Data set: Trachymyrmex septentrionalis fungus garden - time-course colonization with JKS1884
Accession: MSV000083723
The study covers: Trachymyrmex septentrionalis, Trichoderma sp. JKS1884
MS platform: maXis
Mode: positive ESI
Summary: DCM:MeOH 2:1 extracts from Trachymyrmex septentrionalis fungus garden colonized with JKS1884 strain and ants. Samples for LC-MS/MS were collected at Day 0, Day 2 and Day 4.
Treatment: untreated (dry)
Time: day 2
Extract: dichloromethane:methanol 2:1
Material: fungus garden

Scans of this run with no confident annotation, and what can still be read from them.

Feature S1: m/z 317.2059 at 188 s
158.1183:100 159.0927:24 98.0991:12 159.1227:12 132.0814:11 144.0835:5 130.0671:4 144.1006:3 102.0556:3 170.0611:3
C15H29N2O5+; most likely C15H28N2O5 as [M+H]+. No structure assigned. Likely class: Carboxylic acids and derivatives.

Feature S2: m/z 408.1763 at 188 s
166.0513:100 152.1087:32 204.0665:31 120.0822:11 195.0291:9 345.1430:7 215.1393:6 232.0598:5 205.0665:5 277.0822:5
Tentative composition C19H26N3O7+.

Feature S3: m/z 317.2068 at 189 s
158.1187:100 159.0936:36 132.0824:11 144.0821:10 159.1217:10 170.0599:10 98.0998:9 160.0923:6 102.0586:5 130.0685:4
C15H29N2O5+; most likely C15H28N2O5 as [M+H]+. No structure assigned. Likely class: Carboxylic acids and derivatives.

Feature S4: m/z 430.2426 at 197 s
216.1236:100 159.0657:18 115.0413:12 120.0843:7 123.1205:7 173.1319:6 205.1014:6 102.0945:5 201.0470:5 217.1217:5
Likely COC(=O)CCC(=O)OCCN1C(C)(C)CC(OC(=O)CCC(=O)OC)CC1(C)C (C21H35NO8, [M+H]+). This scan alone may not settle the call.
Candidates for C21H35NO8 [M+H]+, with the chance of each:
COC(=O)CCC(=O)OCCN1C(C)(C)CC(OC(=O)CCC(=O)OC)CC1(C)C (0.73)
something else (0.27)

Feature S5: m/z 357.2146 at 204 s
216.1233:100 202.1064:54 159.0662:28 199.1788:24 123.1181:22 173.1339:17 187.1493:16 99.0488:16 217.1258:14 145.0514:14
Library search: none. No confident formula. Small ions: 173.1339 C13H17+, 123.1181 C9H15+.

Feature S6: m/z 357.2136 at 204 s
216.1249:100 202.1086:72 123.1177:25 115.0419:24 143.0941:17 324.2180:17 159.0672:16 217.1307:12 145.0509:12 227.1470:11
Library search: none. No confident formula. Small ions: 123.1177 C9H15+.

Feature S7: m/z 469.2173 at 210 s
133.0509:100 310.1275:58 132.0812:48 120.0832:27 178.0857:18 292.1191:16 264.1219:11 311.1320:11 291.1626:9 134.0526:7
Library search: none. No confident formula. Small ions: 132.0812 C9H10N+.

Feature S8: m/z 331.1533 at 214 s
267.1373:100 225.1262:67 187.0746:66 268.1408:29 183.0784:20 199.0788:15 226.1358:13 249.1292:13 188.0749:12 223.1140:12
Composition C19H23O5+; not identified further. This scan alone may not settle the call.

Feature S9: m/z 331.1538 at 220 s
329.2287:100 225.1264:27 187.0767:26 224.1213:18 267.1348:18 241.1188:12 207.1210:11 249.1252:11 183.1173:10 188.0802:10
C19H23O5+; most likely C19H22O5 as [M+H]+. No structure assigned. Much of the strong signal is not assigned to this ion.

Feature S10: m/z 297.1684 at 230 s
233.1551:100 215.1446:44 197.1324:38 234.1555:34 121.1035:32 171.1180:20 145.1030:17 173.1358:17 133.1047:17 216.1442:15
C16H25O5+; most likely C16H24O5 as [M+H]+. No structure assigned. This scan alone may not settle the call.

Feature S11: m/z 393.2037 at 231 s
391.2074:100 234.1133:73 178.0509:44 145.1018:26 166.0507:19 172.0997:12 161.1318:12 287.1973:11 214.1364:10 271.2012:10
Tentative composition C20H29N2O6+. This scan alone may not settle the call.

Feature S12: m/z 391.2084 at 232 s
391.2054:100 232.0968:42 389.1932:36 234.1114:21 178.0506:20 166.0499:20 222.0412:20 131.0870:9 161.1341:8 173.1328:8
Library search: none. No confident formula. Small ions: 173.1328 C13H17+, 161.1341 C12H17+, 131.0870 C10H11+.

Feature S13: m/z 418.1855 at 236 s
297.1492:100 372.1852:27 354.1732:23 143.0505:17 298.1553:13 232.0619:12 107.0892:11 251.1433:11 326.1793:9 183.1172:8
Tentative composition C22H28NO7+.

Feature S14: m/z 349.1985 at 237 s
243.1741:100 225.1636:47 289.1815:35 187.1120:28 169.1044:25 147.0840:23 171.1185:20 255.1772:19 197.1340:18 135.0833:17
Tentative composition C20H29O5+.

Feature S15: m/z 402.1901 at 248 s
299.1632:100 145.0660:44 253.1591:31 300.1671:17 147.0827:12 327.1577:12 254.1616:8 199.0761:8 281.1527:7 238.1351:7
Tentative composition C22H28NO6+. This scan alone may not settle the call.

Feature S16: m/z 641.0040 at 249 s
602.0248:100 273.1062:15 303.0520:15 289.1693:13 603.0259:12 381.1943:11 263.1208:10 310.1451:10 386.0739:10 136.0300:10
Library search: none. No confident formula.

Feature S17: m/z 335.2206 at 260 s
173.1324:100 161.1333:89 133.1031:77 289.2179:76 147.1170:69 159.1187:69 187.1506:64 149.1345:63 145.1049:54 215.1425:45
Composition C20H31O4+; not identified further. This scan alone may not settle the call.

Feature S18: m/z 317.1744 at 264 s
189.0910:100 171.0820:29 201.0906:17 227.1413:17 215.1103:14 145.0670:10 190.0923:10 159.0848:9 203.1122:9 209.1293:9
C19H25O4+; most likely C19H24O4 as [M+H]+. No structure assigned.

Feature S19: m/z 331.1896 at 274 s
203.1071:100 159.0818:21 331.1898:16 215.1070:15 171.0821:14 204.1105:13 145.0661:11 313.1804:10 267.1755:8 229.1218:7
Likely 15-Hydroxy-7-oxodehydroabietic acid, CC(C)(O)c1ccc2c(c1)C(=O)CC1C(C)(C(=O)O)CCCC21C or a close isomer (C20H26O4, [M+H]+). Likely class: Prenol lipids.
Candidates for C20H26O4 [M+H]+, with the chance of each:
15-Hydroxy-7-oxodehydroabietic acid, CC(C)(O)c1ccc2c(c1)C(=O)CC1C(C)(C(=O)O)CCCC21C (0.32)
something else (0.68)

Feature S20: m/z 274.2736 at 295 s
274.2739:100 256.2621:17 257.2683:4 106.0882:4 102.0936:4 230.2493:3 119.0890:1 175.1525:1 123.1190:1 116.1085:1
Composition C16H36NO2+; not identified further. This scan alone may not settle the call.

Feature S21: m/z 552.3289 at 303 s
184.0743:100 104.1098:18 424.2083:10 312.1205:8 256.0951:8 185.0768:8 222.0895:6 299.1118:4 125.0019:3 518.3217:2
C26H51NO9P+; most likely C26H50NO9P as [M+H]+. No structure assigned. Likely class: Glycerophospholipids. This scan alone may not settle the call.

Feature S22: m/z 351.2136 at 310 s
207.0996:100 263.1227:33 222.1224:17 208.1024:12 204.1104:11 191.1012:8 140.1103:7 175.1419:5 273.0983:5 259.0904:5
C18H32NaO5+; most likely C18H32O5 as [M+Na]+. No structure assigned. This scan alone may not settle the call.

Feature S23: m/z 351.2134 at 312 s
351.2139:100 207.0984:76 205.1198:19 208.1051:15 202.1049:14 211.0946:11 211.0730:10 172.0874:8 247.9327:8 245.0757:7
Composition C18H32NaO5+; not identified further. This scan alone may not settle the call.

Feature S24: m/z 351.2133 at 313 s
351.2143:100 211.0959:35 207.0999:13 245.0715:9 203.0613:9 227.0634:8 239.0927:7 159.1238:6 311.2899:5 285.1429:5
Composition C18H32NaO5+; not identified further. This scan alone may not settle the call.

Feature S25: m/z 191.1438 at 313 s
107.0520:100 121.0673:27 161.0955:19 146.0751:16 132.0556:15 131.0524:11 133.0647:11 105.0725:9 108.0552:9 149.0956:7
Composition C13H19O+; not identified further. This scan alone may not settle the call. Much of the strong signal is not assigned to this ion.

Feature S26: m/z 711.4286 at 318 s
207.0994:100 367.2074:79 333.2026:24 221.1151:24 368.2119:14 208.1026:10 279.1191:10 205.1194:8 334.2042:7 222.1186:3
Tentative composition C36H64NaO12+.

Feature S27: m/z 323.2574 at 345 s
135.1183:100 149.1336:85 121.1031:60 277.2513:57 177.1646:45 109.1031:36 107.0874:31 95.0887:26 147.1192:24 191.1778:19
Composition C20H35O3+; not identified further. This scan alone may not settle the call.

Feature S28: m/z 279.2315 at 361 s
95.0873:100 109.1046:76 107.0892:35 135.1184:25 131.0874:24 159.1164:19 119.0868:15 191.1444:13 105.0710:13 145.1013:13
Composition C18H31O2+; not identified further. This scan alone may not settle the call. Much of the strong signal is not assigned to this ion.

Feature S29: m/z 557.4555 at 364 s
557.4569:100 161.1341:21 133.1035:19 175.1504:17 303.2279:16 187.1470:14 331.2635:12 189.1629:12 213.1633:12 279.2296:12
Tentative composition C36H61O4+.

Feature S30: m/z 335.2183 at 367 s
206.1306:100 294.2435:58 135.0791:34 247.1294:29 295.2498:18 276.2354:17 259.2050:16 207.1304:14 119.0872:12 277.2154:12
Tentative composition C18H32NaO4+. This scan alone may not settle the call. Much of the strong signal is not assigned to this ion.
